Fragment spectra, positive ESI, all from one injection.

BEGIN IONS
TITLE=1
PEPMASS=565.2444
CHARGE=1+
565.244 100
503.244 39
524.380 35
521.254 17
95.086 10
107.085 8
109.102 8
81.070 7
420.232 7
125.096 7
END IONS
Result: Mass differences fit CO2 to 521.254. Small ions: 125.096 C8H13O+, 109.102 C8H13+, 107.085 C8H11+, 95.086 C7H11+, 81.070 C6H9+. It comes off at 8.5 min.

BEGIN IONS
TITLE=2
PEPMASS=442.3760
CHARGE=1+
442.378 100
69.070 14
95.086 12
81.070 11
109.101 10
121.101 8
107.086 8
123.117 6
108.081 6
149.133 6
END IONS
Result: Ion formula C30H49O2+; adduct and structure open. What was isolated is the M+1 isotope of that ion. It comes off at 8.6 min.

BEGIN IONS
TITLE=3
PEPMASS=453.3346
113.000 100
453.330 38
75.044 35 C3H7O2+
71.086 21 C5H11+
85.101 20 C6H13+
57.070 20 C4H9+
95.086 11 C7H11+
81.070 10 C6H9+
121.065 10 C8H9O+
189.164 7 C14H21+
END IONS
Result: Ion formula probably C30H45O3+. The call may need more than this one scan. It comes off at 8.8 min.

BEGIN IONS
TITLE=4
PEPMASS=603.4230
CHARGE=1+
603.423 100 C34H60NaO7+ precursor
585.413 37 C34H58NaO6+
251.125 12 C12H20NaO4+
81.070 9 C6H9+
107.086 8 C8H11+
323.221 7 C19H31O4+
497.211 7
433.827 7
451.297 7
435.994 6
END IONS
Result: Ion formula probably C34H60NaO7+. It comes off at 9.0 min.

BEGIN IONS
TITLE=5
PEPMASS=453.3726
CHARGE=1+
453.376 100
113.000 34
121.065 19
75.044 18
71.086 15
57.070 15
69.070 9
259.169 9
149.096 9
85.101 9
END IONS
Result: Small ions: 149.096 C10H13O+, 121.065 C8H9O+, 85.101 C6H13+, 75.044 C3H7O2+, 71.086 C5H11+, 69.070 C5H9+, 57.070 C4H9+. It comes off at 9.1 min.

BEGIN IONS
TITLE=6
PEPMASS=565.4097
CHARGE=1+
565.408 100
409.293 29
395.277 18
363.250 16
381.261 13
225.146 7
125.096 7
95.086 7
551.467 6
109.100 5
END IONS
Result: Small ions: 125.096 C8H13O+, 95.086 C7H11+. It comes off at 9.1 min.

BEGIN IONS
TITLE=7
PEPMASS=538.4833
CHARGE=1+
538.483 100 C33H64NO4+ precursor
366.373 20 C24H48NO+
154.122 11 C9H16NO+
520.475 10
172.134 7 C9H18NO2+
67.055 6 C5H7+
95.085 6 C7H11+
513.478 5
338.839 5
326.840 5
END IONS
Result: Ion formula probably C33H64NO4+. It comes off at 9.3 min.

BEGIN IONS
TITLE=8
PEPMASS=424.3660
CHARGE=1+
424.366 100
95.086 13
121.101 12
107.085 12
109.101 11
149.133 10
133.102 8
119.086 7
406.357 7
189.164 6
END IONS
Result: Ion formula probably C30H47O+. What was isolated is the M+1 isotope of that ion. It comes off at 9.4 min.

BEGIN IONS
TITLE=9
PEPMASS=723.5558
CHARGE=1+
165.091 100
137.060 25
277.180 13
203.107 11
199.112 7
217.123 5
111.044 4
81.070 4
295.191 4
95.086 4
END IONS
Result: Formula candidates: C46H75O6+ 0.79. The first would be C46H74O6 as [M+H]+. Under C46H75O6+: peaks explained: 295.191 C17H27O4+, 277.180 C17H25O3+, 217.123 C14H17O2+, 203.107 C13H15O2+, 199.112 C14H15O+, 165.091 C10H13O2+, 137.060 C8H9O2+, 111.044 C6H7O2+, 81.070 C6H9+. It comes off at 9.8 min.

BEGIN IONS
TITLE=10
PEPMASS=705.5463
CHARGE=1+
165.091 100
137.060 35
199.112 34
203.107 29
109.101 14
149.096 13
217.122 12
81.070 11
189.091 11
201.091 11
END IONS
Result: Small ions: 149.096 C10H13O+, 109.101 C8H13+, 81.070 C6H9+. Formula candidates: C46H73O5+ 0.43. It comes off at 9.8 min.

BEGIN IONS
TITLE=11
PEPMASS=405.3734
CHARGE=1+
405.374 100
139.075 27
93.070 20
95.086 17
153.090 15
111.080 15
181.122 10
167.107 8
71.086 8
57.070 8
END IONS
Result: Formula candidates: C27H49O2+ 0.58. Under C27H49O2+: assigned ions: 181.122 C11H17O2+, 167.107 C10H15O2+, 153.090 C9H13O2+, 139.075 C8H11O2+, 111.080 C7H11O+, 95.086 C7H11+, 93.070 C7H9+, 71.086 C5H11+, 57.070 C4H9+. It comes off at 9.9 min.

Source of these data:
Source given for the study: environmental samples
Instrument: Q Exactive
Study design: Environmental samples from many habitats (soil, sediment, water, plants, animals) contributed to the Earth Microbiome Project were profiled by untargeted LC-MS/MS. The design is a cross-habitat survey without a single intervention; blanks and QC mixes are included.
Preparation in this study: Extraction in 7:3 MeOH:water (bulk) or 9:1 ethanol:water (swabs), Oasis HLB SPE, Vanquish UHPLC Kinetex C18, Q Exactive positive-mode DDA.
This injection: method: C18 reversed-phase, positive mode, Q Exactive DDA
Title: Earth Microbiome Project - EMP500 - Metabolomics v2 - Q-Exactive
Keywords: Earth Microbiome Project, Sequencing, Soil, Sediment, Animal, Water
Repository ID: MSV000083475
